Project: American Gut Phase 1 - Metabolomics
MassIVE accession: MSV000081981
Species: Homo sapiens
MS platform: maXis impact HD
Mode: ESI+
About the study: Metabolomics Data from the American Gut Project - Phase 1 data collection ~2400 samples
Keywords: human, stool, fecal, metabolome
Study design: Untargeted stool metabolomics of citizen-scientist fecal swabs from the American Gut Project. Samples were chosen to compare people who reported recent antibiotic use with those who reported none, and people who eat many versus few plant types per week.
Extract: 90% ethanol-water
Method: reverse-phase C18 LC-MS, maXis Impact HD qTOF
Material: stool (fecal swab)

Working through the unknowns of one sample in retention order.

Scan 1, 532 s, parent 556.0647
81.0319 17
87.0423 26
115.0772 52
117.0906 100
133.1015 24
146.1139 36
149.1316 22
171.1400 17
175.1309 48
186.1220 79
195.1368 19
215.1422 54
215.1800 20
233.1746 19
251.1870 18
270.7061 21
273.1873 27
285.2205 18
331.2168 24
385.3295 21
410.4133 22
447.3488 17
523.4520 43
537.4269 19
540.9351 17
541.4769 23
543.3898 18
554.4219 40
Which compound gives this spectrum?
Fragments with one fitting formula: 149.1316 C11H17+, 133.1015 C10H13+. No formula scored well. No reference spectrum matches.

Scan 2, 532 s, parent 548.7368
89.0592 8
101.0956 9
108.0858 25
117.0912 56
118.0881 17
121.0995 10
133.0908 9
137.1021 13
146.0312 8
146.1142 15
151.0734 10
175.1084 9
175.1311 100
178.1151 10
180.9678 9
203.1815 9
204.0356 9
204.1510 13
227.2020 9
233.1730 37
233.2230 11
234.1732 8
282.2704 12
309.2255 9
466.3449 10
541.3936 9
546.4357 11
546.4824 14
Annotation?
Fragments with one fitting formula: 117.0912 C6H13O2+, 89.0592 C4H9O2+. No formula scored well. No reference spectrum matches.

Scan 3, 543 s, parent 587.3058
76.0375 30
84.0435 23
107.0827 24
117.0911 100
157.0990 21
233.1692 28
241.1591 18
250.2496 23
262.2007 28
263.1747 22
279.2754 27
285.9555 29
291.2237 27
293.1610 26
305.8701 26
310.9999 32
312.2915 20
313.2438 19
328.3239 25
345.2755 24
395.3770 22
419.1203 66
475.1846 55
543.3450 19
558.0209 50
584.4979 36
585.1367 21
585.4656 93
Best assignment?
Fragments with one fitting formula: 117.0911 C6H13O2+, 84.0435 C4H6NO+. No formula scored well. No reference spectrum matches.

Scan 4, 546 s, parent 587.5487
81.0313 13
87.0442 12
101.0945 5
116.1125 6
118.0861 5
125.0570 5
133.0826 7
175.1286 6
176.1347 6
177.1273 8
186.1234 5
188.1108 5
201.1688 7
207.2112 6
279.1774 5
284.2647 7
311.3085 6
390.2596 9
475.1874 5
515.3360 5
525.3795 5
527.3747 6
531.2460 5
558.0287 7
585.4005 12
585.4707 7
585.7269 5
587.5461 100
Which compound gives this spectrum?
Tentative composition C36H72N2NaO2+. Another ion of the same compound would help confirm this.

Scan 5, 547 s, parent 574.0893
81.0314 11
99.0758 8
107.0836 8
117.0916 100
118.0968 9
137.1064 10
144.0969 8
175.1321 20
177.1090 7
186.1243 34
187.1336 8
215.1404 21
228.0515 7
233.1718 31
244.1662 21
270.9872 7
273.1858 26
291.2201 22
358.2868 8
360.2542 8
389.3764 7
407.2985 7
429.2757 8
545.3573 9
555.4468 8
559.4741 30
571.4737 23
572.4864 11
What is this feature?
Fragments with one fitting formula: 137.1064 C8H13N2+, 117.0916 C6H13O2+. No formula scored well. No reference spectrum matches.

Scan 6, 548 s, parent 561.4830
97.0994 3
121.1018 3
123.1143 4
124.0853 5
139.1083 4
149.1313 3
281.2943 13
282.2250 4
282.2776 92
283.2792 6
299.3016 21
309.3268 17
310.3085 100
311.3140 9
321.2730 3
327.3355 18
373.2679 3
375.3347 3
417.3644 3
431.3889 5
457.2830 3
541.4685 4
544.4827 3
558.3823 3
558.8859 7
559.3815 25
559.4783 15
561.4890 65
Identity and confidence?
Candidate ion formulas, none certain: C31H65N2O6+ (score 0.11, explains 50%). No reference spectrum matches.

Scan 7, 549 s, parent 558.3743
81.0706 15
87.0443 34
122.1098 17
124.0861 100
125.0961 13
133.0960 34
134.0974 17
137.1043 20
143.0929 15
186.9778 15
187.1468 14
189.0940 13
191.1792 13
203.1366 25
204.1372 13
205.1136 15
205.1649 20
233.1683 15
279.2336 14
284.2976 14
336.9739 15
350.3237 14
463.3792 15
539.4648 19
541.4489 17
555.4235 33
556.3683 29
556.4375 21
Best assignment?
Fragments with one fitting formula: 133.0960 C5H13N2O2+, 125.0961 C8H13O+, 124.0861 C6H10N3+, 87.0443 C4H7O2+, 81.0706 C6H9+. No formula scored well. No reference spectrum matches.

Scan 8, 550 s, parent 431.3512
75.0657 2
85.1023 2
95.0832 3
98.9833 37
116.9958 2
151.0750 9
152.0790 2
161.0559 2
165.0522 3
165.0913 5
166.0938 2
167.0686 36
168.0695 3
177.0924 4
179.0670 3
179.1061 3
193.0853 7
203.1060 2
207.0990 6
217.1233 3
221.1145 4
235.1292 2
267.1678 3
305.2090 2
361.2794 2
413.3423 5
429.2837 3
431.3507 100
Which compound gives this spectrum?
Tentative composition C28H47O3+. A better scan would help confirm this.

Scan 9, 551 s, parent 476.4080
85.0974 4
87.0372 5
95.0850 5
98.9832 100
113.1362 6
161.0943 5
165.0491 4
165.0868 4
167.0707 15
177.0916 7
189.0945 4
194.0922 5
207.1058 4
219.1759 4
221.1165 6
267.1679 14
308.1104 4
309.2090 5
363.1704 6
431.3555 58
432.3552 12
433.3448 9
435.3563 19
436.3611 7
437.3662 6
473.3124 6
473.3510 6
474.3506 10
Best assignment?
Tentative composition C30H54NO3+. A better scan would help confirm this. Some main peaks are unassigned, so the spectrum may be mixed.

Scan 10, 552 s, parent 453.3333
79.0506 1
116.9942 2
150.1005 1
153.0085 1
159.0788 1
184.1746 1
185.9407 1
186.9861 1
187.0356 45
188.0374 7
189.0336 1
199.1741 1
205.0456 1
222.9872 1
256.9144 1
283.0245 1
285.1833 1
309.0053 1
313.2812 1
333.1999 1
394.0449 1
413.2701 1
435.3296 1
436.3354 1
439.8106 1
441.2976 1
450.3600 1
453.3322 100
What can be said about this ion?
Tentative composition C30H45O3+. A better scan would help confirm this.

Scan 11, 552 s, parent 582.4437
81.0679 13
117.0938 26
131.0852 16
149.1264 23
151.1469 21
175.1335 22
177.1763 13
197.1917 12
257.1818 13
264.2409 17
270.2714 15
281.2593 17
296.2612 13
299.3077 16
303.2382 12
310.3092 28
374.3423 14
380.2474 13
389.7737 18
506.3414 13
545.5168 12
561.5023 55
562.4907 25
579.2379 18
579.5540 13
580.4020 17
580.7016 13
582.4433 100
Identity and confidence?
Fragments with one fitting formula: 131.0852 C10H11+. No formula scored well. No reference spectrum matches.

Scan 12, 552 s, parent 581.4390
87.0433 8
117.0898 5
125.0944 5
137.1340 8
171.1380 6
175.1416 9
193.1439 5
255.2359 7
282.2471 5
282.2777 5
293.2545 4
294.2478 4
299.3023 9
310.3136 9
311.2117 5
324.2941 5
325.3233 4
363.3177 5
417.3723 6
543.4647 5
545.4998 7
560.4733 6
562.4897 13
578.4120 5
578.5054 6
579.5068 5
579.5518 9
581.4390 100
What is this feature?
Tentative composition C32H62NaO7+. Another ion of the same compound would help confirm this.

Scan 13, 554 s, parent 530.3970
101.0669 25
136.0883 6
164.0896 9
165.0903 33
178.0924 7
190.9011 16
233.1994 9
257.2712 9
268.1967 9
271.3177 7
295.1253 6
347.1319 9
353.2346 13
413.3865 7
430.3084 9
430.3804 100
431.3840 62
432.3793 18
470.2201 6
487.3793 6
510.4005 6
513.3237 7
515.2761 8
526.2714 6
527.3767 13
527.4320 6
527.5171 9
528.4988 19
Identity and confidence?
Tentative composition C34H53NNaO2+. Another ion of the same compound would help confirm this.

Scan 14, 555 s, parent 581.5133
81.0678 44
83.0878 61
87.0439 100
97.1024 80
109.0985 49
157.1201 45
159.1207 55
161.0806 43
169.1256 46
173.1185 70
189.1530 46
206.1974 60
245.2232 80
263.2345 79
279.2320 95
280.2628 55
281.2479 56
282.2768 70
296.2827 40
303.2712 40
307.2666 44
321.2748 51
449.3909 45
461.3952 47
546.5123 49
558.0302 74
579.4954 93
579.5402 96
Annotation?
Tentative composition C36H69O5+.

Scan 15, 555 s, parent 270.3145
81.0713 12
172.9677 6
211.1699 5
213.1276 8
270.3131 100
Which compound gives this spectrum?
Tentative composition C18H40N+.

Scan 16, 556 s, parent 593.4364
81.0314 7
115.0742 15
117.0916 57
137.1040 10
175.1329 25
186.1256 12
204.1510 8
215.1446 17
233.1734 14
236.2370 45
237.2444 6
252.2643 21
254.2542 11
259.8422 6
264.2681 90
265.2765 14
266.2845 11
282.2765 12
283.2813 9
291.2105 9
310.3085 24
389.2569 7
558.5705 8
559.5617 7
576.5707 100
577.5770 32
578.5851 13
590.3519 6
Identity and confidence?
Tentative composition C30H61N2O9+. Confidence 0.75.
Peak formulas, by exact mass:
  m/z 115.0742 C6H11O2+
  m/z 117.0916 C6H13O2+
  m/z 175.1329 C9H19O3+
  m/z 233.1734 C12H25O4+
  m/z 236.2370 C16H30N+
  m/z 264.2681 C18H34N+
  m/z 266.2845 C18H36N+
  m/z 291.2105 C22H27+
  m/z 310.3085 C20H40NO+

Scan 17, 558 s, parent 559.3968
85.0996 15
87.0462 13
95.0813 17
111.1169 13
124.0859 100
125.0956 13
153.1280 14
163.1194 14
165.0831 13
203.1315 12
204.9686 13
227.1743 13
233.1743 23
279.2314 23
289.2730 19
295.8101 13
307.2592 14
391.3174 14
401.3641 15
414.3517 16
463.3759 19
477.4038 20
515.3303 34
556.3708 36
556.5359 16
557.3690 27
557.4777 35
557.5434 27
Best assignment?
Fragments with one fitting formula: 153.1280 C10H17O+, 124.0859 C6H10N3+, 111.1169 C8H15+. No formula scored well. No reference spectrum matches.

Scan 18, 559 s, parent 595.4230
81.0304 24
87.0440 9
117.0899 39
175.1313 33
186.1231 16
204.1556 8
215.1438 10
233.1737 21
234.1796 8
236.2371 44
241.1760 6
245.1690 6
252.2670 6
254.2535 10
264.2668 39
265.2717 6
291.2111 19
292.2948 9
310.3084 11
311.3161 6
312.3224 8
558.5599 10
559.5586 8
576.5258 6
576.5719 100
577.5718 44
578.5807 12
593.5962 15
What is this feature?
Fragments with one fitting formula: 87.0440 C4H7O2+. No formula scored well. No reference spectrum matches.

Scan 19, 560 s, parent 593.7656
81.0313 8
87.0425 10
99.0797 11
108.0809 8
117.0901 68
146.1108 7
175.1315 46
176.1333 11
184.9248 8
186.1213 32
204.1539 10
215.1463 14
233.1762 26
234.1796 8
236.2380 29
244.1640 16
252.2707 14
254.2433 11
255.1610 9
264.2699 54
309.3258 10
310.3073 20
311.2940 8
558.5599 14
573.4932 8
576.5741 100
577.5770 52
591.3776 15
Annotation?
Fragments with one fitting formula: 108.0809 C7H10N+. No formula scored well. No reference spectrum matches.
